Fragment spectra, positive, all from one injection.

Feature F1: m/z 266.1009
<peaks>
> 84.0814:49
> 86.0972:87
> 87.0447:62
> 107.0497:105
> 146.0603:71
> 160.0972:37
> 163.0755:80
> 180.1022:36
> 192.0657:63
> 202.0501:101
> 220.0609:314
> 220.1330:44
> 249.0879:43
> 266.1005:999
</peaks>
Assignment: Low-mass fragments fit 160.0972 C7H14NO3+, 107.0497 C7H7O+, 87.0447 C4H7O2+, 86.0972 C5H12N+, 84.0814 C5H10N+. No confident formula. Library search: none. Observed at 1.6 min.

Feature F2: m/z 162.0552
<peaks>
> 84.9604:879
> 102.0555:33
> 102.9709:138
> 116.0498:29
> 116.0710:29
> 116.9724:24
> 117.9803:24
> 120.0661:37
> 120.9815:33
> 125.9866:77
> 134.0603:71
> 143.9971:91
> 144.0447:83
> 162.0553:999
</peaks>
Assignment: Tentative composition C9H8NO2+. Observed at 1.6 min.

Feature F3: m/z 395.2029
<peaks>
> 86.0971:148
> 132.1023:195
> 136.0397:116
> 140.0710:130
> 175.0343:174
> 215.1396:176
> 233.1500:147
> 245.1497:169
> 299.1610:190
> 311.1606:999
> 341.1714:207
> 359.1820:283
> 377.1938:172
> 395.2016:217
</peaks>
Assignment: Losses from the precursor: H2O to 377.1938, 2 H2O to 359.1820, 3 H2O to 341.1714, C6H12O6 to 215.1396. C16H31N2O9+; most likely C16H30N2O9 as [M+H]+. No structure assigned. Likely class: Carboxylic acids and derivatives. Confidence 0.85. Observed at 1.7 min.

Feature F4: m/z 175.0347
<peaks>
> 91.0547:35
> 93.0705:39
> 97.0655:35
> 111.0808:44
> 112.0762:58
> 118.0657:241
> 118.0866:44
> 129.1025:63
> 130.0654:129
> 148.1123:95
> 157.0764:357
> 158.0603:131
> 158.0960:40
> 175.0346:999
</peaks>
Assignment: Reads as inorganic or metal-containing ion. This scan alone may not settle the call. Confidence 0.77. Observed at 1.7 min.

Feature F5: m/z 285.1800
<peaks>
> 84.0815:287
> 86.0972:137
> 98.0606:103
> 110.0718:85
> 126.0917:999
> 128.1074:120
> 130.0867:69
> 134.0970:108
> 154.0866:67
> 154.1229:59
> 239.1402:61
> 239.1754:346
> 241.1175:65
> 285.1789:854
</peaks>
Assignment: Losses from the precursor: CH2O2 to 239.1754. Low-mass fragments fit 154.0866 C8H12NO2+, 134.0970 C9H12N+, 130.0867 C6H12NO2+, 128.1074 C7H14NO+, 126.0917 C7H12NO+, 98.0606 C5H8NO+, 86.0972 C5H12N+, 84.0815 C5H10N+. Tentative formulas, best first: C14H25N2O4+, score 0.69. Top candidate: [M+H]+ of C14H24N2O4. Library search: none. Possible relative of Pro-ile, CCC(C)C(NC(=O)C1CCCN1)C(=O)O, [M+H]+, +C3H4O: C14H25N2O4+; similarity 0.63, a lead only. Observed at 1.8 min.

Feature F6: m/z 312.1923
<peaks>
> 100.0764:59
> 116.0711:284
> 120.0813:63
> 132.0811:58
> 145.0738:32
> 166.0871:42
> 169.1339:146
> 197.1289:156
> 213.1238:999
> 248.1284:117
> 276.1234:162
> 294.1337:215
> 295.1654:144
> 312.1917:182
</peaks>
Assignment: Losses from the precursor: NH3 to 295.1654. Likely Val-pro-pro, CC(C)C(N)C(=O)N1CCCC1C(=O)N1CCCC1C(=O)O or a close isomer (C15H25N3O4, [M+H]+). Confidence 0.86. Observed at 1.8 min.
Structure candidates for C15H25N3O4 [M+H]+, most likely first: Val-pro-pro, CC(C)C(N)C(=O)N1CCCC1C(=O)N1CCCC1C(=O)O (0.46) | something else (0.54)

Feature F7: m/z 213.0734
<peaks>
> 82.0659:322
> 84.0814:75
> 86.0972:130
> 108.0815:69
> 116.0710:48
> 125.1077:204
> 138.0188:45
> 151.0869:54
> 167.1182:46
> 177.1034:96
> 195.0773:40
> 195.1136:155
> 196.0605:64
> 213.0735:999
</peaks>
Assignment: Low-mass fragments fit 108.0815 C7H10N+. No confident formula. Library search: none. Observed at 1.8 min.

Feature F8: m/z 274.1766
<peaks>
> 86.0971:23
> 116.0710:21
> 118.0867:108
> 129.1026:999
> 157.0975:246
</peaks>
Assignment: Tentatively Gly-Val-Val, CC(C)C(NC(=O)C(NC(=O)CN)C(C)C)C(=O)O or a related isomer (C12H23N3O4, [M+H]+). Confidence 0.63. Observed at 1.8 min.
Structure candidates for C12H23N3O4 [M+H]+, most likely first: Gly-Val-Val, CC(C)C(NC(=O)C(NC(=O)CN)C(C)C)C(=O)O (0.63) | something else (0.37)

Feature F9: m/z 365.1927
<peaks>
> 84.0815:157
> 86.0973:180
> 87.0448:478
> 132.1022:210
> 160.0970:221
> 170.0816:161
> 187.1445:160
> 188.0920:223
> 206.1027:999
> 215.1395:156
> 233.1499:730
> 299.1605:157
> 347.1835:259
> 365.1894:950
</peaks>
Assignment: Losses from the precursor: H2O to 347.1835, C5H8O4 to 233.1499. Low-mass fragments fit 170.0816 C8H12NO3+, 132.1022 C6H14NO2+, 87.0448 C4H7O2+, 86.0973 C5H12N+, 84.0815 C5H10N+. Tentative formulas, best first: C15H29N2O8+, score 0.80. Top candidate: [M+H]+ of C15H28N2O8. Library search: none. Observed at 1.8 min.

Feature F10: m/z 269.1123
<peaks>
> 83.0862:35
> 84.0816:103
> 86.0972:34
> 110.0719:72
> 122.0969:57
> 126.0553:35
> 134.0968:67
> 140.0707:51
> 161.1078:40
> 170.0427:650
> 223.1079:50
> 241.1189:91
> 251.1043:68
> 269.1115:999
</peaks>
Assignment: Tentative composition C10H18N2NaO5+. Confidence 0.78. Observed at 1.8 min.

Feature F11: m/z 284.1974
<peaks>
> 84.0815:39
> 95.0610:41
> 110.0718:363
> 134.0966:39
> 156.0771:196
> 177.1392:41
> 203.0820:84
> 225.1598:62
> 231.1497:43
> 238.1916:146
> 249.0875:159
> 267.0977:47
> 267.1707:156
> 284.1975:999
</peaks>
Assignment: Losses from the precursor: NH3 to 267.1707, CH2O2 to 238.1916. C14H26N3O3+; most likely C14H25N3O3 as [M+H]+. No structure assigned. Likely class: Carboxylic acids and derivatives. Confidence 0.87. Observed at 1.9 min.

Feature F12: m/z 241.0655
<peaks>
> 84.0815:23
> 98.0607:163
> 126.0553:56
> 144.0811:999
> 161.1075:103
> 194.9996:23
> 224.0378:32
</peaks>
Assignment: Likely 2-(1H-indol-3-yl)ethylsulfamic acid, O=S(=O)(O)NCCc1c[nH]c2ccccc12 (C10H12N2O3S, [M+H]+). Confidence 0.74. Observed at 1.9 min.
Structure candidates for C10H12N2O3S [M+H]+, most likely first: 2-(1H-indol-3-yl)ethylsulfamic acid, O=S(=O)(O)NCCc1c[nH]c2ccccc12 (0.74) | something else (0.26)

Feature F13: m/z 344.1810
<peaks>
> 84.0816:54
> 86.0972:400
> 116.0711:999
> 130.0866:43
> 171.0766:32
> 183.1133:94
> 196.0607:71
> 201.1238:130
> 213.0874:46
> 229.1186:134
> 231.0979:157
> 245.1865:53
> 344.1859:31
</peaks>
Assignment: Tentatively Leu-Asp-Pro, CC(C)CC(N)C(=O)NC(CC(=O)O)C(=O)N1CCCC1C(=O)O or a related isomer (C15H25N3O6, [M+H]+). Likely class: Polypeptides. Confidence 0.52. Observed at 1.9 min.
Structure candidates for C15H25N3O6 [M+H]+, most likely first: Ile-Asp-Pro, CCC(C)C(N)C(=O)NC(CC(=O)O)C(=O)N1CCCC1C(=O)O (0.18) | Leu-Asp-Pro, CC(C)CC(N)C(=O)NC(CC(=O)O)C(=O)N1CCCC1C(=O)O (0.17) | something else (0.65)

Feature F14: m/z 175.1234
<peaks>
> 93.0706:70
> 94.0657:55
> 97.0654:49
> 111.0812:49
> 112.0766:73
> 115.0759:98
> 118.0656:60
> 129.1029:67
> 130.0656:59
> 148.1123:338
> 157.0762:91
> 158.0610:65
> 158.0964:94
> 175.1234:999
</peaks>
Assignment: Losses from the precursor: NH3 to 158.0964, HCN to 148.1123, C2H7N to 130.0656. Tentative composition C11H15N2+. Confidence 0.70. Observed at 1.9 min.

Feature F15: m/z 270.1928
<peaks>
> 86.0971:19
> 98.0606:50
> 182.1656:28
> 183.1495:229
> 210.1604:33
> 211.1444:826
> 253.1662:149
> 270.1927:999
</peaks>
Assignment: Losses from the precursor: NH3 to 253.1662. Tentatively cyclo(L-Leu-Arg), CC(C)CC1NC(=O)C(CCCNC(=N)N)NC1=O or a related isomer (C12H23N5O2, [M+H]+). Likely class: Carboxylic acids and derivatives. Confidence 0.51. Observed at 1.9 min.
Structure candidates for C12H23N5O2 [M+H]+, most likely first: cyclo(L-Leu-Arg), CC(C)CC1NC(=O)C(CCCNC(=N)N)NC1=O (0.36) | CCC(C)C1NC(=O)C(CCCNC(=N)N)NC1=O (in silico) (0.08) | something else (0.56)

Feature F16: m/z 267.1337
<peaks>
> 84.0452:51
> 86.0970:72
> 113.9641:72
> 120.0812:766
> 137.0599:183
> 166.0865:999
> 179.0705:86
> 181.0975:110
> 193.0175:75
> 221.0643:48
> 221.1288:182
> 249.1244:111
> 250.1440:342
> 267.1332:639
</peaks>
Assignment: Losses from the precursor: H2O to 249.1244, CH2O2 to 221.1288. Likely H-Thr-Phe-OH, CC(O)C(N)C(=O)NC(Cc1ccccc1)C(=O)O or a close isomer (C13H18N2O4, [M+H]+). Likely class: Carboxylic acids and derivatives. Confidence 0.81. Observed at 2.0 min.
Structure candidates for C13H18N2O4 [M+H]+, most likely first: H-Thr-Phe-OH, CC(O)C(N)C(=O)NC(Cc1ccccc1)C(=O)O (0.81) | something else (0.19)

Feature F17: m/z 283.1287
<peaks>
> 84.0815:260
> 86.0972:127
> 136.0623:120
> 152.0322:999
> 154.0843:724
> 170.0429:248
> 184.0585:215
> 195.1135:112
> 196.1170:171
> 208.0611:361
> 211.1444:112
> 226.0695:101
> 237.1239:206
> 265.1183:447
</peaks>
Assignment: Losses from the precursor: H2O to 265.1183, CH2O2 to 237.1239. Low-mass fragments fit 86.0972 C5H12N+, 84.0815 C5H10N+. No confident formula. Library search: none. Observed at 2.0 min.

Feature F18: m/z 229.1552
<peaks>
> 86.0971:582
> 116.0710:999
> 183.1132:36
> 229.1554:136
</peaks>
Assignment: Tentatively H-Ile-Pro-OH, CCC(C)C(N)C(=O)N1CCCC1C(=O)O or a related isomer (C11H20N2O3, [M+H]+). Likely class: Carboxylic acids and derivatives. Confidence 0.51. Observed at 2.0 min.
Structure candidates for C11H20N2O3 [M+H]+, most likely first: H-Ile-Pro-OH, CCC(C)C(N)C(=O)N1CCCC1C(=O)O (0.18) | Leucylproline, CC(C)CC(N)C(=O)N1CCCC1C(=O)O (0.14) | something else (0.68)

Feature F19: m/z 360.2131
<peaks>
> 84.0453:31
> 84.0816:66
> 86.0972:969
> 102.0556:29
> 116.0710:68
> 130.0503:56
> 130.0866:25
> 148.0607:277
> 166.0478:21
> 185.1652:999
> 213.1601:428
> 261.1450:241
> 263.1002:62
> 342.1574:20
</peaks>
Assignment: Tentatively Ile-Val-Glu, CCC(C)C(N)C(=O)NC(C(=O)NC(CCC(=O)O)C(=O)O)C(C)C or a related isomer (C16H29N3O6, [M+H]+). Likely class: Polypeptides. Confidence 0.52. Observed at 2.0 min.
Structure candidates for C16H29N3O6 [M+H]+, most likely first: Leu-Val-Glu, CC(C)CC(N)C(=O)NC(C(=O)NC(CCC(=O)O)C(=O)O)C(C)C (0.18) | Ile-Val-Glu, CCC(C)C(N)C(=O)NC(C(=O)NC(CCC(=O)O)C(=O)O)C(C)C (0.09) | Val-Leu-Glu, CC(C)CC(NC(=O)C(N)C(C)C)C(=O)NC(CCC(=O)O)C(=O)O (0.04) | something else (0.69)

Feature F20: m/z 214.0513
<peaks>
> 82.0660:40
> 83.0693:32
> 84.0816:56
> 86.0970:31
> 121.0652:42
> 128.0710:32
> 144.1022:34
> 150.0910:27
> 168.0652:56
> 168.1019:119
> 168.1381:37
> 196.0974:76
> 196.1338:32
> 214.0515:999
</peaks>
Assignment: Tentative composition C7H13NNaO3S+. Observed at 2.0 min.

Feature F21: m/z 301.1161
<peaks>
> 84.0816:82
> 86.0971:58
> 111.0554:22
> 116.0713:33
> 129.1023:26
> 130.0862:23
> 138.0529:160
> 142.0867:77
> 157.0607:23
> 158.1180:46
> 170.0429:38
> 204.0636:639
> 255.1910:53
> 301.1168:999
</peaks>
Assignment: C14H18N2NaO4+; most likely C14H18N2O4 as [M+Na]+. No structure assigned. Likely class: Carboxylic acids and derivatives. Confidence 0.80. Observed at 2.0 min.
Structure candidates for C14H18N2O4 [M+Na]+, most likely first: prolyltyrosine, O=C(O)C(Cc1ccc(O)cc1)NC(=O)C1CCCN1 (0.33) | tyrosyl-proline, NC(Cc1ccc(O)cc1)C(=O)N1CCCC1C(=O)O (0.03) | something else (0.64)

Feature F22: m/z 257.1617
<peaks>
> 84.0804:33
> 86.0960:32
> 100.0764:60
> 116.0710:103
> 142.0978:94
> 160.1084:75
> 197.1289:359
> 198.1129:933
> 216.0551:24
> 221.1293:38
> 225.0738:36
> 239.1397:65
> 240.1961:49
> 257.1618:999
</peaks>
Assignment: C11H21N4O3+; most likely C11H20N4O3 as [M+H]+. No structure assigned. Likely class: Carboxylic acids and derivatives. This scan alone may not settle the call. Confidence 0.84. Observed at 2.0 min.
Structure candidates for C11H20N4O3 [M+H]+, most likely first: N=C(N)NCCCCC(=O)N1CCCC1C(=O)O (in silico) (0.16) | something else (0.84)

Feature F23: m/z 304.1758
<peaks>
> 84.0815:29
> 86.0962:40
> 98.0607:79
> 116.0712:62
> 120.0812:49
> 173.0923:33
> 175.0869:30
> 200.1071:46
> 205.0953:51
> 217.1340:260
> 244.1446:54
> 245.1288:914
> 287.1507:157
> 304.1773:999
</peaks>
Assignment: Losses from the precursor: NH3 to 287.1507. Likely N=C(N)NCCCC1NC(=O)C(Cc2ccccc2)NC1=O or a close isomer (C15H21N5O2, [M+H]+). Likely class: Carboxylic acids and derivatives. Confidence 0.74. Observed at 2.0 min.
Structure candidates for C15H21N5O2 [M+H]+, most likely first: N=C(N)NCCCC1NC(=O)C(Cc2ccccc2)NC1=O (0.74) | something else (0.26)

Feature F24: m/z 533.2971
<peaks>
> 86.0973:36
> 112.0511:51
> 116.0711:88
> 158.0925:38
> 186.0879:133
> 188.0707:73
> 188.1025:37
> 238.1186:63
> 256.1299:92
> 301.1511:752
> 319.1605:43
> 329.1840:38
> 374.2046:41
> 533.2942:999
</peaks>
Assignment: Low-mass fragments fit 158.0925 C6H12N3O2+, 116.0711 C5H10NO2+. Tentative formulas, best first: C27H41N4O7+, score 0.08. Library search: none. Observed at 2.0 min.

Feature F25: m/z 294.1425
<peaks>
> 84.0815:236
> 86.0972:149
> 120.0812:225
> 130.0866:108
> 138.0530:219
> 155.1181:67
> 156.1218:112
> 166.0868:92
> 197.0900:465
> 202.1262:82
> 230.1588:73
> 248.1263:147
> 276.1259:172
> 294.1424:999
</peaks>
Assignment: Tentative composition C12H21N3NaO4+. Confidence 0.80. Observed at 2.0 min.
Structure candidates for C12H21N3O4 [M+Na]+, most likely first: Val-Gly-Pro, CC(C)C(N)C(=O)NCC(=O)N1CCCC1C(=O)O (0.14) | Gly-Val-Pro, CC(C)C(NC(=O)CN)C(=O)N1CCCC1C(=O)O (0.05) | CCC(N)C(=O)NC(C)C(=O)N1CCCC1C(=O)O (in silico) (0.03) | something else (0.78)

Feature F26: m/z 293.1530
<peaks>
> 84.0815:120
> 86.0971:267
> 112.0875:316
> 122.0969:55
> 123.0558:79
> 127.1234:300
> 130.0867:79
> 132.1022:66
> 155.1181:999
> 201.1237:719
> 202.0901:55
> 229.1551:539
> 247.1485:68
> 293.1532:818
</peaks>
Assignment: Low-mass fragments fit 132.1022 C6H14NO2+, 130.0867 C6H12NO2+, 127.1234 C7H15N2+, 122.0969 C8H12N+, 86.0971 C5H12N+, 84.0815 C5H10N+. Tentative formulas, best first: C12H25N2O4S+, score 0.89. Top candidate: [M+H]+ of C12H24N2O4S. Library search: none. Observed at 2.1 min.

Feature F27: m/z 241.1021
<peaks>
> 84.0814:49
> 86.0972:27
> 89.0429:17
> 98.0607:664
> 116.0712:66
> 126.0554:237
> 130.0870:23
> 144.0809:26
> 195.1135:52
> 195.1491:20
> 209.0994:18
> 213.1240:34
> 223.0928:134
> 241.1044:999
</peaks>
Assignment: Losses from the precursor: H2O to 223.0928. Low-mass fragments fit 126.0554 C6H8NO2+, 116.0712 C5H10NO2+, 98.0607 C5H8NO+, 84.0814 C5H10N+. Tentative formulas, best first: C7H17N2O7+, score 0.14. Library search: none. Observed at 2.1 min.

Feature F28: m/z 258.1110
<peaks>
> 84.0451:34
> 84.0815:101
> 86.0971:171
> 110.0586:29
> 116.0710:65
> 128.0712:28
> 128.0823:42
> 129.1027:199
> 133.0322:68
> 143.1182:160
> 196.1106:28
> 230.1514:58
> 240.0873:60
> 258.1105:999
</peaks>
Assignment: Tentative composition C13H17NNaO3+. Another ion of the same compound would help confirm this. Observed at 2.1 min.

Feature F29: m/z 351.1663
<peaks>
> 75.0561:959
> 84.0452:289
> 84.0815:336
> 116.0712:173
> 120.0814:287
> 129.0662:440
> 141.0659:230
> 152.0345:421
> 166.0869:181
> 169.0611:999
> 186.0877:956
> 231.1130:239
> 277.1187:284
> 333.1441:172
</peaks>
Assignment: Low-mass fragments fit 169.0611 C7H9N2O3+, 141.0659 C6H9N2O2+, 129.0662 C5H9N2O2+, 120.0814 C8H10N+, 116.0712 C5H10NO2+, 84.0815 C5H10N+, 84.0452 C4H6NO+, 75.0561 C2H7N2O+. Tentative formulas, best first: C16H23N4O5+, score 0.65. Top candidate: [M+H]+ of C16H22N4O5. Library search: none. Observed at 2.1 min.

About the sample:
Species: Mus musculus
Acquired on: Q Exactive
Study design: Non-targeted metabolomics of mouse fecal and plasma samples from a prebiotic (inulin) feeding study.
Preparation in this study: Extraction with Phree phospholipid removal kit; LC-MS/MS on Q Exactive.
Treatment: inulin prebiotic
Extract: Phree phospholipid removal kit
Material: feces
Study: Plasma and Fecal Samples
Keywords: metabolomics, plasma
MassIVE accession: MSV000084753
